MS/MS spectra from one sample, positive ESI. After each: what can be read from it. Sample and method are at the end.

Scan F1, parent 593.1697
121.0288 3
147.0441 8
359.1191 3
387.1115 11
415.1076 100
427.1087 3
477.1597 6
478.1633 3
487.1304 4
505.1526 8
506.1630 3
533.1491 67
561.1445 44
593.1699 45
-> Best ion formula, uncertain: C37H25N2O6+. Confidence 0.66. Eluted at 4.7 min.
Peak assignments: 147.0441: C9H7O2+; 387.1115: C26H15N2O2+; 415.1076: C27H15N2O3+; 477.1597: C33H21N2O2+; 505.1526: C34H21N2O3+; 533.1491: C35H21N2O4+; 561.1445: C36H21N2O5+; 593.1699: C37H25N2O6+ (precursor)

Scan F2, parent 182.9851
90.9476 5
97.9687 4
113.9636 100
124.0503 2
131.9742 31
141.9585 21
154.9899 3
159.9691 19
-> Likely inorganic or metal-containing ion. Confidence 0.80. Eluted at 4.7 min.

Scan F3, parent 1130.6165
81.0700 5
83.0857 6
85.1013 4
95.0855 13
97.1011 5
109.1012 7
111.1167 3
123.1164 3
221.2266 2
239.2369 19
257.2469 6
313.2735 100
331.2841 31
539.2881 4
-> A weak lead: SQMG 16:0, C25H48O11S, [2M+NH4]+. This ion alone may not settle the call. Confidence 0.55. Eluted at 4.8 min.
Peak assignments: 81.0700: C6H9+; 83.0857: C6H11+; 85.1013: C6H13+; 95.0855: C7H11+; 97.1011: C7H13+; 109.1012: C8H13+; 239.2369: C16H31O+; 257.2469: C16H33O2+; 313.2735: C19H37O3+; 331.2841: C19H39O4+

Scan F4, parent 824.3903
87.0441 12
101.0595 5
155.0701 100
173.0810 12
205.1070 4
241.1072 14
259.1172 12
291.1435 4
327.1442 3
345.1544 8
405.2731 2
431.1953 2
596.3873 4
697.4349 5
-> Ion C37H62NO19+, likely [M+NH4]+ of C37H58O19; structure open. Class: Carboxylic acids and derivatives. Confidence 0.84. Eluted at 4.9 min.
Peak assignments: 87.0441: C4H7O2+; 101.0595: C5H9O2+; 155.0701: C8H11O3+; 173.0810: C8H13O4+; 205.1070: C9H17O5+; 241.1072: C12H17O5+; 259.1172: C12H19O6+; 345.1544: C16H25O8+
Structure candidates for C37H58O19 [M+NH4]+, most likely first: COC(=O)CC(C)OC(=O)CC(C)OC(=O)CC(C)OC(=O)CC(C)OC(=O)CC(C)OC(=O)CC(C)OC(=O)CC(C)OC(=O)CC(C)OC(=O)CC(C)O (in silico) (0.16); COC(C)CC(=O)OC(C)CC(=O)OC(C)CC(=O)OC(C)CC(=O)OC(C)CC(=O)OC(C)CC(=O)OC(C)CC(=O)OC(C)CC(=O)OC(C)CC(=O)O (in silico) (0.03); other (0.81)

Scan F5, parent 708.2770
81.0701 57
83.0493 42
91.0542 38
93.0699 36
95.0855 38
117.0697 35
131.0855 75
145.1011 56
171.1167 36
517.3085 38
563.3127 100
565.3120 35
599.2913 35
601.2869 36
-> Fragments with one fitting formula: 171.1167 C13H15+, 145.1011 C11H13+, 131.0855 C10H11+, 117.0697 C9H9+, 95.0855 C7H11+, 93.0699 C7H9+, 91.0542 C7H7+, 83.0493 C5H7O+, 81.0701 C6H9+. Commonly read as 91.0542 (benzyl or tropylium), though other structures fit. Eluted at 4.9 min.

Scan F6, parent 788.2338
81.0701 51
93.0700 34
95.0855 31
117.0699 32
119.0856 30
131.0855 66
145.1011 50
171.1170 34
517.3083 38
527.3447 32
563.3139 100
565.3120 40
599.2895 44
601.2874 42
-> Fragments with one fitting formula: 171.1170 C13H15+, 145.1011 C11H13+, 131.0855 C10H11+, 119.0856 C9H11+, 117.0699 C9H9+, 95.0855 C7H11+, 93.0700 C7H9+, 81.0701 C6H9+. Eluted at 4.9 min.

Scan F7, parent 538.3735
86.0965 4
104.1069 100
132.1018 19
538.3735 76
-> Best ion formula, uncertain: C28H53NNaO7+. This ion alone may not settle the call. Confidence 0.51. Eluted at 4.9 min.
Peak assignments: 104.1069: C5H14NO+; 132.1018: C6H14NO2+; 538.3735: C28H53NNaO7+ (precursor)

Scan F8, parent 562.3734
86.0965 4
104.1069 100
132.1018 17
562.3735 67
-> Tentatively LDGCC 22:6, CCC=CCC=CCC=CCC=CCC=CCC=CCCC(=O)OCC(O)COC(OCC[N+](C)(C)C)C(=O)[O-] or a related isomer (C32H51NO7, [M+H]+). Class: Glycerolipids. Confidence 0.67. Eluted at 4.9 min.
Peak assignments: 104.1069: C5H14NO+; 132.1018: C6H14NO2+; 562.3735: C32H52NO7+ (precursor)
Structure candidates for C32H51NO7 [M+H]+, most likely first: LDGCC 22:6, CCC=CCC=CCC=CCC=CCC=CCC=CCCC(=O)OCC(O)COC(OCC[N+](C)(C)C)C(=O)[O-] (0.67); CCC=CCC=CCC=CCC=CCC=CCC=CCCC(=O)OC(CO)COC(OCC[N+](C)(C)C)C(=O)[O-] (in silico) (0.03); other (0.30)

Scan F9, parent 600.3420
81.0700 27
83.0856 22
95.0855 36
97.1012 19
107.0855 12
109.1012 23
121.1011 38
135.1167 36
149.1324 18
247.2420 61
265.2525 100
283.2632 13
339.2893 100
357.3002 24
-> A weak lead: SQMG 18:1, C27H50O11S, [M+NH4]+. Confidence 0.57. Eluted at 4.9 min.
Peak assignments: 81.0700: C6H9+; 83.0856: C6H11+; 95.0855: C7H11+; 97.1012: C7H13+; 107.0855: C8H11+; 109.1012: C8H13+; 121.1011: C9H13+; 135.1167: C10H15+; 149.1324: C11H17+; 247.2420: C18H31+; 265.2525: C18H33O+; 283.2632: C18H35O2+; 339.2893: C21H39O3+; 357.3002: C21H41O4+

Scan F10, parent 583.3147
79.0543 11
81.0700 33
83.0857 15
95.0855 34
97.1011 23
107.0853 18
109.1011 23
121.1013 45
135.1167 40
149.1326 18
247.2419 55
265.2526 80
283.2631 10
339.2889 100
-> A weak lead: SQMG 18:1, C27H50O11S, [M+H]+. Confidence 0.55. Eluted at 5.0 min.
Peak assignments: 79.0543: C6H7+; 81.0700: C6H9+; 83.0857: C6H11+; 95.0855: C7H11+; 97.1011: C7H13+; 107.0853: C8H11+; 109.1011: C8H13+; 121.1013: C9H13+; 135.1167: C10H15+; 149.1326: C11H17+; 247.2419: C18H31+; 265.2526: C18H33O+; 283.2631: C18H35O2+; 339.2889: C21H39O3+

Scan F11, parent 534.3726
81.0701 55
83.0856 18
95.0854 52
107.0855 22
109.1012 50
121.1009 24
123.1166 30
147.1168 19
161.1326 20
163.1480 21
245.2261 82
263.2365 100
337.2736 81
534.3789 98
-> Fragments with one fitting formula: 163.1480 C12H19+, 161.1326 C12H17+, 147.1168 C11H15+, 123.1166 C9H15+, 121.1009 C9H13+, 109.1012 C8H13+, 107.0855 C8H11+, 95.0854 C7H11+, 83.0856 C6H11+, 81.0701 C6H9+. Eluted at 5.0 min.

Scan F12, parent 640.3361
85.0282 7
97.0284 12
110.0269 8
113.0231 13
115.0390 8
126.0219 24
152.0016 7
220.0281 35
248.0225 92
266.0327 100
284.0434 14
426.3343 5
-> Fragments with one fitting formula: 115.0390 C5H7O3+, 113.0231 C5H5O3+, 97.0284 C5H5O2+, 85.0282 C4H5O2+. Eluted at 5.0 min.

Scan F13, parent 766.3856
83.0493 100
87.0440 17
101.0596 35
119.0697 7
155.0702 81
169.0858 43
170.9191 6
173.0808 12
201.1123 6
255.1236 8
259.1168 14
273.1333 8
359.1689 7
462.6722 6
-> Best ion formula, uncertain: C35H60NO17+. Confidence 0.51. Eluted at 5.0 min.
Peak assignments: 83.0493: C5H7O+; 87.0440: C4H7O2+; 101.0596: C5H9O2+; 119.0697: C5H11O3+; 155.0702: C8H11O3+; 169.0858: C9H13O3+; 173.0808: C8H13O4+; 201.1123: C10H17O4+; 255.1236: C13H19O5+; 259.1168: C12H19O6+; 273.1333: C13H21O6+; 359.1689: C17H27O8+

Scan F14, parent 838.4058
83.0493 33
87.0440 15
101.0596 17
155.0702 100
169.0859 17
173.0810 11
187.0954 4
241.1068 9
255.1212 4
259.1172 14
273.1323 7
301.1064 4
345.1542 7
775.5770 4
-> Ion C38H64NO19+, likely [M+NH4]+ of C38H60O19; structure open. Confidence 0.86. Eluted at 5.0 min.
Peak assignments: 83.0493: C5H7O+; 87.0440: C4H7O2+; 101.0596: C5H9O2+; 155.0702: C8H11O3+; 169.0859: C9H13O3+; 173.0810: C8H13O4+; 241.1068: C12H17O5+; 259.1172: C12H19O6+; 273.1323: C13H21O6+; 345.1542: C16H25O8+

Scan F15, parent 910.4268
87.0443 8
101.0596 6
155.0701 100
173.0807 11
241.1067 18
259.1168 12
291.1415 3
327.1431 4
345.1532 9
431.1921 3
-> Best ion formula, uncertain: C41H68NO21+. Confidence 0.53. Eluted at 5.0 min.
Peak assignments: 87.0443: C4H7O2+; 101.0596: C5H9O2+; 155.0701: C8H11O3+; 173.0807: C8H13O4+; 241.1067: C12H17O5+; 259.1168: C12H19O6+; 327.1431: C16H23O7+; 345.1532: C16H25O8+

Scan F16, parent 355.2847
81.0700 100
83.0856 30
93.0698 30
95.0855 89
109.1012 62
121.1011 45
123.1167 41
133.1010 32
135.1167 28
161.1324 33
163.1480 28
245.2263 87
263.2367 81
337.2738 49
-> Ion C21H39O4+, likely [M+H]+ of C21H38O4; structure open. Confidence 0.95. Eluted at 5.1 min.
Peak assignments: 81.0700: C6H9+; 83.0856: C6H11+; 93.0698: C7H9+; 95.0855: C7H11+; 109.1012: C8H13+; 121.1011: C9H13+; 123.1167: C9H15+; 133.1010: C10H13+; 135.1167: C10H15+; 161.1324: C12H17+; 163.1480: C12H19+; 245.2263: C18H29+; 263.2367: C18H31O+; 337.2738: C21H37O3+

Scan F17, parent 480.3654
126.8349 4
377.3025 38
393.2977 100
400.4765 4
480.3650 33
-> Best ion formula, uncertain: C26H51NNaO5+. Confidence 0.62. Eluted at 5.1 min.
Peak assignments: 377.3025: C22H42NaO3+; 480.3650: C26H51NNaO5+ (precursor)

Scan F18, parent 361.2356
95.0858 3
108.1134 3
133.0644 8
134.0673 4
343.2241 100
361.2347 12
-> Best ion formula, uncertain: C20H34NaO4+. A better scan would help confirm this. Confidence 0.79. Eluted at 5.1 min.
Peak assignments: 133.0644: C9H9O+; 343.2241: C20H32NaO3+; 361.2347: C20H34NaO4+ (precursor)

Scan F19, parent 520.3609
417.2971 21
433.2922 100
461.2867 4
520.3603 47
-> Best ion formula, uncertain: C28H51NNaO6+. A better scan would help confirm this. Confidence 0.76. Eluted at 5.1 min.
Peak assignments: 417.2971: C24H42NaO4+; 433.2922: C24H42NaO5+; 520.3603: C28H51NNaO6+ (precursor)

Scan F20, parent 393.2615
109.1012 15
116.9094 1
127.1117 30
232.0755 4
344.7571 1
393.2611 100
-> Formula candidates: C23H37O5+ (score 0.11, explains 70%). Fragments with one fitting formula: 127.1117 C8H15O+, 109.1012 C8H13+. Eluted at 5.1 min.

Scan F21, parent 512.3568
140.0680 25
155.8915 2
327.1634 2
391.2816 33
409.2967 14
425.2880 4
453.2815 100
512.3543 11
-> Likely LDGCC 16:0, CCCCCCCCCCCCCCCC(=O)OCC(O)COC(OCC[N+](C)(C)C)C(=O)[O-] or a close isomer (C26H51NO7, [M+Na]+). This ion alone may not settle the call. Confidence 0.78. Eluted at 5.1 min.
Peak assignments: 140.0680: C5H11NNaO2+; 391.2816: C22H40NaO4+; 409.2967: C24H41O5+; 453.2815: C23H42NaO7+; 512.3543: C26H51NNaO7+ (precursor)

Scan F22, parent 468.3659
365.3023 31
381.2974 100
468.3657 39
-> Best ion formula, uncertain: C25H51NNaO5+. Confidence 0.71. Eluted at 5.1 min.
Peak assignments: 365.3023: C21H42NaO3+; 381.2974: C21H42NaO4+; 468.3657: C25H51NNaO5+ (precursor)

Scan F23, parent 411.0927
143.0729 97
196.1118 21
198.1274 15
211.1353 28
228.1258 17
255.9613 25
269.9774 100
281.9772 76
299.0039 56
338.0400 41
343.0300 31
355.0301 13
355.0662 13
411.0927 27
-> Formula candidates: C22H20ClN2O2S+ (score 0.58, explains 98%). The first would be C22H19ClN2O2S as [M+H]+. Assuming C22H20ClN2O2S+: fragments: 355.0662 C19H16ClN2OS+, 355.0301 C18H12ClN2O2S+, 343.0300 C17H12ClN2O2S+, 338.0400 C19H13ClNOS+, 299.0039 C15H8ClN2OS+, 198.1274 C14H16N+, 196.1118 C14H14N+. Precursor loses C4H8 to 355.0301, C5H8 to 343.0300. Eluted at 5.2 min.

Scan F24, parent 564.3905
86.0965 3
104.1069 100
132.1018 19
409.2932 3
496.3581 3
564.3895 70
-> Fragments with one fitting formula: 132.1018 C6H14NO2+, 104.1069 C5H14NO+. Commonly read as 104.1069 (choline), though other structures fit. Eluted at 5.2 min.

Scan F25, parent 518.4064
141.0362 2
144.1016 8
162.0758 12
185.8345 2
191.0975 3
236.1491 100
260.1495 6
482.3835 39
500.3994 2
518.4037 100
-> Formula candidates: C28H56NO7+ (score 0.88, explains 81%). The first would be C28H55NO7 as [M+H]+. Assuming C28H56NO7+: assigned ions: 482.3835 C28H52NO5+, 260.1495 C12H22NO5+, 236.1491 C10H22NO5+, 162.0758 C6H12NO4+, 144.1016 C7H14NO2+. Precursor loses 2 H2O to 482.3835. Eluted at 5.2 min.

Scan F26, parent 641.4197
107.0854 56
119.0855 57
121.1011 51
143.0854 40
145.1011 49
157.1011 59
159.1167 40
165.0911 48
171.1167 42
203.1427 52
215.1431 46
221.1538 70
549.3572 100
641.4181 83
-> Composition C42H57O5+; not identified further. Class: Prenol lipids. Confidence 0.95. Eluted at 5.2 min.
Peak assignments: 107.0854: C8H11+; 119.0855: C9H11+; 121.1011: C9H13+; 143.0854: C11H11+; 145.1011: C11H13+; 157.1011: C12H13+; 159.1167: C12H15+; 165.0911: C10H13O2+; 171.1167: C13H15+; 203.1427: C14H19O+; 215.1431: C15H19O+; 221.1538: C14H21O2+; 549.3572: C35H49O5+; 641.4181: C42H57O5+ (precursor)
Structure candidates for C42H58O6 [M+H-H2O]+, most likely first: Fucoxanthin, CC(=O)OC1CC(C)(C)C(=C=CC(C)=CC=CC(C)=CC=CC=C(C)C=CC=C(C)C(=O)CC23OC2(C)CC(O)CC3(C)C)C(C)(O)C1 (0.23); other (0.77)

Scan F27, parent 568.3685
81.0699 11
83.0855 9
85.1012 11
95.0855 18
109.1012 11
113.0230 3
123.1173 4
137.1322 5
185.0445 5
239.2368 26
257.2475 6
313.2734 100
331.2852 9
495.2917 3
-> Formula candidates: C27H54NO11+ (score 0.67, explains 86%); C31H54NO6S+ (score 0.15, explains 91%). The first would be C27H50O11 as [M+NH4]+. Assuming C27H54NO11+: fragment formulas: 331.2852 C19H39O4+, 313.2734 C19H37O3+, 257.2475 C16H33O2+, 239.2368 C16H31O+, 185.0445 C8H9O5+, 137.1322 C10H17+, 123.1173 C9H15+, 109.1012 C8H13+, 95.0855 C7H11+, 85.1012 C6H13+, 83.0855 C6H11+, 81.0699 C6H9+. Eluted at 5.2 min.

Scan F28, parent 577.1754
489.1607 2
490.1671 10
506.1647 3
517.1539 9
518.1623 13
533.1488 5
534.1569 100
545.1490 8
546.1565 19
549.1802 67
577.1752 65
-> Formula candidates: C24H33O16+ (score 0.89, explains 97%). The first would be C24H32O16 as [M+H]+. Assuming C24H33O16+: assigned ions: 549.1802 C23H33O15+, 545.1490 C23H29O15+, 533.1488 C22H29O15+, 517.1539 C22H29O14+. Precursor loses CO to 549.1802. Eluted at 5.3 min.

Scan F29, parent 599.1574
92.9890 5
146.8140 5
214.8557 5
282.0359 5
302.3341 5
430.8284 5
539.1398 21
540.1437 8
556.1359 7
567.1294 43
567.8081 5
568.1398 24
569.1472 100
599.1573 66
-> Formula candidates: C28H34NaO9P2+ (score 0.11, explains 71%). Precursor loses CH2O to 569.1472, CH4O to 567.1294. Eluted at 5.3 min.

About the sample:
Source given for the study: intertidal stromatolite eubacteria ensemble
Mass spectrometer: Q Exactive
Preparation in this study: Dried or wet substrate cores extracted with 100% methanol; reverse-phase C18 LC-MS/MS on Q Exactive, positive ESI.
Material: stromatolite substrate core
Method: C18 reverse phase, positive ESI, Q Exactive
Extract: methanol (100%)
Core depth: top
Title: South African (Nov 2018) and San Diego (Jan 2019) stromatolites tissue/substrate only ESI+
